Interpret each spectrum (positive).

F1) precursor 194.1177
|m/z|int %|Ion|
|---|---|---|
|194.1178|100|precursor|
|172.9778|12||
|149.9617|11||
|136.1203|7||
|135.1171|68|C10H15+ loss of CHNO2|
|135.0443|51|C8H7O2+ loss of C3H9N|
|133.0861|7||
|107.0857|8|C8H11+ loss of C3H5NO2|
|89.0599|31||
|58.0657|13|C3H8N+|
ID: Best ion formula, uncertain: C11H16NO2+. Eluted at 6.4 min.
Chance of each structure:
- (3-carboxyphenyl)methyl-trimethylazanium, C[N+](C)(C)Cc1cccc(C(=O)O)c1 as [M]+ 0.30
- (4-carboxyphenyl)methyl-trimethylazanium, C[N+](C)(C)Cc1ccc(C(=O)O)cc1 as [M]+ 0.17
- 1,3-Benzodioxolylbutanamine, CCC(N)Cc1ccc2c(c1)OCO2 as [M+H]+ 0.07
- something else 0.46

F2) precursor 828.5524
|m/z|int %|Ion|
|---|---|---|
|184.0737|15||
|146.9820|100|C2H5NaO4P+|
|95.0856|7|C7H11+|
|91.0544|8|C7H7+|
|86.0966|70|C5H12N+|
|81.0701|6|C6H9+|
|79.0546|6|C6H7+|
|71.0859|6|C5H11+|
|67.0547|6|C5H7+|
|57.0705|6|C4H9+|
ID: A weak lead: PC 38:6, C46H80NO8P, [M+Na]+. Eluted at 6.4 min.

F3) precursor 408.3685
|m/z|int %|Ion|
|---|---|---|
|196.1263|7||
|195.1229|100|C8H19O5+|
|177.1123|8||
|151.0967|9|C6H15O4+|
|133.0861|50||
|107.0704|7|C4H11O3+|
|90.0632|4||
|89.0599|94||
|71.0859|4|C5H11+|
|57.0704|5|C4H9+|
ID: [M+NH4]+ of C22H46O5; a weak lead is 2-[2-[2-(2-tetradecoxyethoxy)ethoxy]ethoxy]ethanol, CCCCCCCCCCCCCCOCCOCCOCCOCCO or something close to it. Likely class: Organooxygen compounds. Eluted at 6.4 min.
Chance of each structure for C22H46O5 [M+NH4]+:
- 2-[2-[2-(2-tetradecoxyethoxy)ethoxy]ethoxy]ethanol, CCCCCCCCCCCCCCOCCOCCOCCOCCO 0.64
- something else 0.36

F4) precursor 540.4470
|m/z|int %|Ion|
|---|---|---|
|328.2056|2||
|327.2014|28|C14H31O8+|
|283.1752|2||
|177.1123|14||
|134.0893|4||
|133.0861|65||
|91.8902|2||
|90.0633|3||
|89.0598|100||
|87.0443|3||
ID: [M+NH4]+ of C28H58O8; a weak lead is CCCCCCCCCCCCCCOCCOCCOCCOCCOCCOCCOCCO or something close to it. Eluted at 6.4 min.
Chance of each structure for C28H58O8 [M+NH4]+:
- CCCCCCCCCCCCCCOCCOCCOCCOCCOCCOCCOCCO 0.60
- something else 0.40

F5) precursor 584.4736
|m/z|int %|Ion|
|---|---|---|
|371.2280|11|C16H35O9+|
|283.1749|3||
|177.1122|12|C8H17O4+|
|133.0860|72|C6H13O3+|
|91.8913|3||
|90.0631|4||
|89.0598|100|C4H9O2+|
|87.0443|4|C4H7O2+|
|71.0858|2||
|59.0496|4||
ID: [M+NH4]+ of C30H62O9; a weak lead is CCCCCCCCCCCCCCOCCOCCOCCOCCOCCOCCOCCOCCO or something close to it. Likely class: Organooxygen compounds. Eluted at 6.3 min.
Chance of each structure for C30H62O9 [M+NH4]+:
- CCCCCCCCCCCCCCOCCOCCOCCOCCOCCOCCOCCOCCO 0.59
- something else 0.41

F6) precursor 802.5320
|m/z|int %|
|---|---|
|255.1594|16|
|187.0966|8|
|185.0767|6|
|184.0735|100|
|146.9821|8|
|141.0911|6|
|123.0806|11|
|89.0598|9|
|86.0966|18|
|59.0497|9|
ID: Fragments with one fitting formula: 141.0911 C8H13O2+, 123.0806 C8H11O+, 89.0598 C4H9O2+, 86.0966 C5H12N+, 59.0497 C3H7O+. Eluted at 6.4 min.

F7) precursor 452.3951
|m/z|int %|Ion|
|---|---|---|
|240.1525|7||
|239.1492|64|C10H23O6+|
|195.1228|4|C8H19O5+|
|177.1123|8||
|151.0967|5|C6H15O4+|
|134.0894|4||
|133.0861|68||
|90.0632|4||
|89.0598|100||
ID: [M+NH4]+ of C24H50O6; probably CCCCCCCCCCCCCCOCCOCCOCCOCCOCCO or a near isomer. Eluted at 6.4 min.
Chance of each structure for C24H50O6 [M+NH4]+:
- CCCCCCCCCCCCCCOCCOCCOCCOCCOCCO 0.75
- something else 0.25

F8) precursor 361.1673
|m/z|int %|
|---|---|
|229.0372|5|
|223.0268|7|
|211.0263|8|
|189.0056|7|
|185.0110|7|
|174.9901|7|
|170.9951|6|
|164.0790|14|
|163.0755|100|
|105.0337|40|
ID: Candidate ion formulas, none certain: C20H26ClN2O2+ 0.09. Eluted at 6.4 min.

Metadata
Species: Mus musculus
MS platform: Q Exactive
Material: serum
Method: C18 positive mode DDA Q Exactive
Title: Maternal Infant Mouse Antibiotics
Keywords: antibiotics, milk
Accession: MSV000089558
